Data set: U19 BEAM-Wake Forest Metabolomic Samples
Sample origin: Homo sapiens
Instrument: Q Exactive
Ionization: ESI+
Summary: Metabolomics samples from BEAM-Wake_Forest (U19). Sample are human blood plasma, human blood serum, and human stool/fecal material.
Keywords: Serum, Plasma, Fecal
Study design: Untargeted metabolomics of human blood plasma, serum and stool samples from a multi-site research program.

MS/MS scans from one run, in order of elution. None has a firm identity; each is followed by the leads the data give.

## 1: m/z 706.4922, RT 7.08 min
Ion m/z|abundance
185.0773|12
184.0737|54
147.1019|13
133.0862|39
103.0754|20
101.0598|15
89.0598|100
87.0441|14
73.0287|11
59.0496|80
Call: Fragments with one fitting formula: 133.0862 C6H13O3+, 103.0754 C5H11O2+, 101.0598 C5H9O2+, 89.0598 C4H9O2+, 59.0496 C3H7O+.

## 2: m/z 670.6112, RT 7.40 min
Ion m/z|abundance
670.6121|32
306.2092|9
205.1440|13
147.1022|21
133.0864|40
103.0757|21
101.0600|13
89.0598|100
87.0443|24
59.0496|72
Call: Likely the lipid Cer 42:2;O2 (C42H81NO3, [M+Na]+). Another ion of the same compound would help confirm this.

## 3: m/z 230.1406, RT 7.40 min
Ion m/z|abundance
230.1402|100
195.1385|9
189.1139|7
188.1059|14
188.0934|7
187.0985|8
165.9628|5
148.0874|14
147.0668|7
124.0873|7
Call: Precursor loses C3H6 to 188.0934. Best ion formula, uncertain: C12H16N5+. This scan alone may not settle the call.

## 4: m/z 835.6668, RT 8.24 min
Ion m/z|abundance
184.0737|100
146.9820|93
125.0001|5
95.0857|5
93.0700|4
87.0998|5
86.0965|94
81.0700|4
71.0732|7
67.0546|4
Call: Fragment formulas: 146.9820 C2H5NaO4P+, 86.0965 C5H12N+. Best ion formula, uncertain: C47H93N2NaO6P+.
